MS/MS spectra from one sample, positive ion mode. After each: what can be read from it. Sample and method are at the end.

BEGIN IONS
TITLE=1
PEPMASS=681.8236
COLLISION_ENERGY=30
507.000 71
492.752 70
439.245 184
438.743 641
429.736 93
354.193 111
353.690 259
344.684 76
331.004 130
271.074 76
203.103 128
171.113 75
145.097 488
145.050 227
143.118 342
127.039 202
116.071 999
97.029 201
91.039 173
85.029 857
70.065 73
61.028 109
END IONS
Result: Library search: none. No formula scored well. By mass alone: 171.113 C8H15N2O2+, 145.097 C6H13N2O2+, 145.050 C6H9O4+, 143.118 C7H15N2O+, 127.039 C6H7O3+, 116.071 C5H10NO2+, 97.029 C5H5O2+, 91.039 C3H7O3+, 85.029 C4H5O2+, 70.065 C4H8N+, 61.028 C2H5O2+.

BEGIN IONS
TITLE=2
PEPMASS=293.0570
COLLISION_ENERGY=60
207.092 69
184.004 50 C5H7NNaO3S+ (loss of C6H7NO)
161.071 82 C9H9N2O+ (loss of C2H5NaO3S)
158.060 90 C10H8NO+ (loss of CH6NNaO3S)
157.993 61
139.982 52
134.013 58
132.081 47 C9H10N+ (loss of C2H4NNaO4S)
130.065 144 C9H8N+ (loss of C2H6NNaO4S)
116.966 147
110.071 56
107.049 82 C7H7O+ (loss of C4H7N2NaO3S)
97.991 45
91.054 86 C7H7+
84.081 999 C5H10N+
84.044 65 C4H6NO+
83.060 126 C4H7N2+
82.065 50 C5H8N+
70.065 199 C4H8N+
69.070 55 C5H9+
56.965 324
56.049 128 C3H6N+
END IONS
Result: C11H14N2NaO4S+; most likely C11H14N2O4S as [M+Na]+. No structure assigned. This ion alone may not settle the call. Estimated probability 0.75.

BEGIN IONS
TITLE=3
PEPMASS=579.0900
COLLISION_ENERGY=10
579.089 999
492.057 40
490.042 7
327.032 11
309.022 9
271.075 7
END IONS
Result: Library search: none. Candidate ion formulas, none certain: C28H23N2O8S2+ 0.29.

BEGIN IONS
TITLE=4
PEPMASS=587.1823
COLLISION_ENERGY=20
305.086 999 C11H14N4NaO5+
173.044 96 C6H6N4NaO+
END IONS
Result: Ion formula probably C22H28N8NaO10+. This ion alone may not settle the call. Estimated probability 0.89.

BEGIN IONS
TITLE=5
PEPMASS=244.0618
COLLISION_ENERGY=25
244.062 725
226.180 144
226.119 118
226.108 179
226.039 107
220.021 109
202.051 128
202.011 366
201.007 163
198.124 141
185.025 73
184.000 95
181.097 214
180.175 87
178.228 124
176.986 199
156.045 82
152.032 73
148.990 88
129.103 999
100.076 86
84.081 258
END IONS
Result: Ion formula C8H15NNaO4S+; adduct and structure open.

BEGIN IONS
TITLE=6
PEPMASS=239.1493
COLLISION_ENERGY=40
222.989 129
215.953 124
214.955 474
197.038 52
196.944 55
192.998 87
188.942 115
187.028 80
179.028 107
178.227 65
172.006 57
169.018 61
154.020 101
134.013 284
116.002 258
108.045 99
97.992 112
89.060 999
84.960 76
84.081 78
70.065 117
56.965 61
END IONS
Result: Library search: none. No formula scored well. By mass alone: 108.045 C6H6NO+, 89.060 C4H9O2+, 84.081 C5H10N+, 70.065 C4H8N+.

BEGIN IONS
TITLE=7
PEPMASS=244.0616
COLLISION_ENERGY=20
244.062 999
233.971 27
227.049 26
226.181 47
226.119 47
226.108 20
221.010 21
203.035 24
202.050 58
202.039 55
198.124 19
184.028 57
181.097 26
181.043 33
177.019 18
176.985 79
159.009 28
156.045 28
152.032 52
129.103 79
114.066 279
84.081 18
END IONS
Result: Ion formula C8H15NNaO4S+; adduct and structure open.

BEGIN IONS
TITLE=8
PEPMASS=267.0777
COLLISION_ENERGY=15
267.078 999 precursor
223.019 22
211.028 11
203.079 201 C9H12N2NaO2+ (loss of CH4OS)
187.095 9
187.028 10
169.017 7
END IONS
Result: C10H16N2NaO3S+; most likely C10H16N2O3S as [M+Na]+. No structure assigned. This ion alone may not settle the call. Estimated probability 0.84.

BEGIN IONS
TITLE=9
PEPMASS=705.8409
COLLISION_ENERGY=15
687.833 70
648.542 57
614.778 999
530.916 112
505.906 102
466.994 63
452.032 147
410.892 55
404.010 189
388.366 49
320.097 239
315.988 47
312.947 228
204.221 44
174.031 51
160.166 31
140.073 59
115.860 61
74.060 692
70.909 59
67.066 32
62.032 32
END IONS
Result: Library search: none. No formula scored well. Neutral losses: C3H9NO2 to 614.778. By mass alone: 74.060 C3H8NO+.

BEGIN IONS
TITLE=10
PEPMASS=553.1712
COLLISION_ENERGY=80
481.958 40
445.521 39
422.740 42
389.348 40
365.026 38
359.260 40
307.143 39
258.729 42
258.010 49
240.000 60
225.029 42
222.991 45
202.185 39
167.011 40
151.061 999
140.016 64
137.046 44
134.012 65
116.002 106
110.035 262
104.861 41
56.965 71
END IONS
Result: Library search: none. No formula scored well. By mass alone: 151.061 C6H7N4O+, 110.035 C4H4N3O+.

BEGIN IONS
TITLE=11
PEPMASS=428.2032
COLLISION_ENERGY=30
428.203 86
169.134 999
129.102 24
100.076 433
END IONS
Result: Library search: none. Candidate ion formulas, none certain: C19H30N3O8+ 0.78. Top candidate: [M+H]+ of C19H29N3O8. Assuming C19H30N3O8+: fragment formulas: 169.134 C9H17N2O+, 100.076 C5H10NO+.

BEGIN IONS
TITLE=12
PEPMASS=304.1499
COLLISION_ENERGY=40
280.905 49
252.910 83
235.007 44
216.997 32
215.085 33
201.123 136 C9H17N2O3+ (loss of C3H5NO3)
192.960 30
184.989 36
184.097 34
182.117 49 C10H16NO2+ (loss of C2H6N2O4)
167.982 39
166.985 76
155.118 134 C8H15N2O+ (loss of C4H7NO5)
149.012 37
133.977 53
133.061 33
125.023 44 C6H5O3+ (loss of C6H17N3O3)
114.055 37
86.096 999 C5H12N+
84.081 83 C5H10N+
74.024 69 C2H4NO2+
69.070 62 C5H9+
END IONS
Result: C12H22N3O6+; most likely C12H21N3O6 as [M+H]+. No structure assigned. This scan alone may not settle the call. Estimated probability 0.75.
Candidates for C12H21N3O6 [M+H]+, with the chance of each: gamma-Glu-Val-Gly, CC(C)C(NC(=O)CCC(N)C(=O)O)C(=O)NCC(=O)O (11%); Asp-Ile-Gly, CCC(C)C(NC(=O)C(N)CC(=O)O)C(=O)NCC(=O)O (5%); Asp-Leu-Gly, CC(C)CC(NC(=O)C(N)CC(=O)O)C(=O)NCC(=O)O (5%); Glu-Val-Gly, CC(C)C(NC(=O)C(N)CCC(=O)O)C(=O)NCC(=O)O (4%); not listed (75%)

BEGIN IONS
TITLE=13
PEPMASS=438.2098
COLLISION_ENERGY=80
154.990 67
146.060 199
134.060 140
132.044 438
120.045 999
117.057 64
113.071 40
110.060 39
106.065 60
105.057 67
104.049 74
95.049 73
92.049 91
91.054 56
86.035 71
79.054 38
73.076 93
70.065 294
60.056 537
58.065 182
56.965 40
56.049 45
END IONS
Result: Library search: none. No formula scored well. By mass alone: 106.065 C7H8N+, 104.049 C7H6N+, 95.049 C6H7O+, 92.049 C6H6N+, 91.054 C7H7+, 73.076 C3H9N2+, 70.065 C4H8N+, 58.065 C3H8N+.

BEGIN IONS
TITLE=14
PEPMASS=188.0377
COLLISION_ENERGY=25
188.038 999 precursor
170.081 8
170.027 61 C7H8NO2S+ (loss of H2O)
164.984 11
160.076 8
159.988 11
158.027 9 C6H8NO2S+ (loss of CH2O)
146.081 14
142.087 15
142.032 11 C6H8NOS+ (loss of CH2O2)
140.017 16 C6H6NOS+ (loss of CH4O2)
129.102 17
124.076 12 C7H10NO+ (loss of O2S)
115.964 16
112.022 15 C5H6NS+ (loss of C2H4O3)
104.060 19
102.055 10 C4H8NO2+ (loss of C3H2OS)
88.022 14 C3H6NS+ (loss of C4H4O3)
86.097 12
84.081 47 C5H10N+ (loss of C2O3S)
84.045 11 C4H6NO+ (loss of C3H4O2S)
70.029 27 C3H4NO+ (loss of C4H6O2S)
END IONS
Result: C7H10NO3S+; most likely C7H9NO3S as [M+H]+. No structure assigned. Estimated probability 0.81.

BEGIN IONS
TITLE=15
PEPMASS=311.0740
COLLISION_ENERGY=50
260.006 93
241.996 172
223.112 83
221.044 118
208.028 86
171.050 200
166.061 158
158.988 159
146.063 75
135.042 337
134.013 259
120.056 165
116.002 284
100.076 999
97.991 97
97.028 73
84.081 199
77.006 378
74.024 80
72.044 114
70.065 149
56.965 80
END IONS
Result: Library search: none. No formula scored well. Neutral losses: C6H8O6 to 135.042. By mass alone: 120.056 C6H6N3+, 100.076 C5H10NO+, 97.028 C5H5O2+, 84.081 C5H10N+, 74.024 C2H4NO2+, 72.044 C3H6NO+, 70.065 C4H8N+.

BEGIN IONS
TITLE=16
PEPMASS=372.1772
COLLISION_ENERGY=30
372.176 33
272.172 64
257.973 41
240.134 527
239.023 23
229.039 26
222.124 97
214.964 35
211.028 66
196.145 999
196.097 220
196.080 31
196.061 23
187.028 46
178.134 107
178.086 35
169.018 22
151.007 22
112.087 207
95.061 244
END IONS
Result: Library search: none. Candidate ion formulas, none certain: C16H26N3O7+ 0.49. Neutral losses: C5H8O4 to 240.134, C6H8O6 to 196.145. By mass alone: 112.087 C5H10N3+, 95.061 C5H7N2+.

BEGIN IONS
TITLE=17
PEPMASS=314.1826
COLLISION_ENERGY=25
314.182 999 precursor
308.901 146
297.028 70
287.044 73
269.035 89
255.134 68 C12H19N2O4+ (loss of CH5N3)
250.089 241
249.085 67
248.974 326
230.964 225
228.007 114
217.130 613 C8H17N4O3+ (loss of C5H7NO)
217.034 69
211.004 152
199.119 912 C8H15N4O2+ (loss of C5H9NO2)
182.093 95 C8H12N3O2+ (loss of C5H12N2O2)
157.097 273 C7H13N2O2+ (loss of C6H11N3O2)
138.055 105 C7H8NO2+ (loss of C6H16N4O2)
132.003 72
116.071 607 C5H10NO2+ (loss of C8H14N4O2)
115.087 103 C5H11N2O+ (loss of C8H13N3O3)
70.065 84 C4H8N+
END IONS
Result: Ion formula probably C13H24N5O4+. Estimated probability 0.59.

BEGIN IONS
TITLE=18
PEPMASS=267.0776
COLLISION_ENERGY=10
267.078 999 precursor
223.019 7
211.028 5
203.079 58 C9H12N2NaO2+ (loss of CH4OS)
END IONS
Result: C10H16N2NaO3S+; most likely C10H16N2O3S as [M+Na]+. No structure assigned. This ion alone may not settle the call. Estimated probability 0.84.

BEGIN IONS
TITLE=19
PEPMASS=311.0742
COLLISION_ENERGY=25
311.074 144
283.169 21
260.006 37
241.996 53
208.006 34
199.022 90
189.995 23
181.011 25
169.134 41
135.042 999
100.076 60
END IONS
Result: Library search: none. Candidate ion formulas, none certain: C12H16NaO8+ 0.08. Neutral losses: C6H8O6 to 135.042. By mass alone: 100.076 C5H10NO+.

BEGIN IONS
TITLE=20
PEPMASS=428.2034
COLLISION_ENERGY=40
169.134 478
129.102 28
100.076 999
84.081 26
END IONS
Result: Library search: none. Candidate ion formulas, none certain: C19H30N3O8+ 0.76. Top candidate: [M+H]+ of C19H29N3O8. Assuming C19H30N3O8+: fragment formulas: 169.134 C9H17N2O+, 100.076 C5H10NO+.

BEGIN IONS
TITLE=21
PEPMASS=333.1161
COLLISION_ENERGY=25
333.117 243 precursor
309.901 20
270.194 37
269.188 26
248.027 25
230.016 27
221.003 25
207.032 33
207.019 28
206.154 29
187.079 36
157.084 999 C6H14NaO3+ (loss of C6H8O6)
157.024 61
84.081 45
END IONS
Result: C12H22NaO9+; most likely C12H22O9 as [M+Na]+. No structure assigned. Estimated probability 0.89.

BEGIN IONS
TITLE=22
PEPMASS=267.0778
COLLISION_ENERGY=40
225.128 144
224.120 154
209.096 100
207.117 112
205.993 120
203.080 243 C9H12N2NaO2+ (loss of CH4OS)
187.095 266
187.028 999
184.990 98
180.998 684
180.014 129
176.056 487 C7H9N2NaO2+•
169.018 702
162.992 178
158.988 195
153.041 150
151.007 131
144.981 230
84.960 271
84.081 220 C5H10N+ (loss of C5H6NNaO3S)
81.034 211 C5H5O+ (loss of C5H11N2NaO2S)
56.965 131
END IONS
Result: Ion formula probably C10H16N2NaO3S+. Estimated probability 0.54.

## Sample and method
Source given for the study: Homo sapiens
Title: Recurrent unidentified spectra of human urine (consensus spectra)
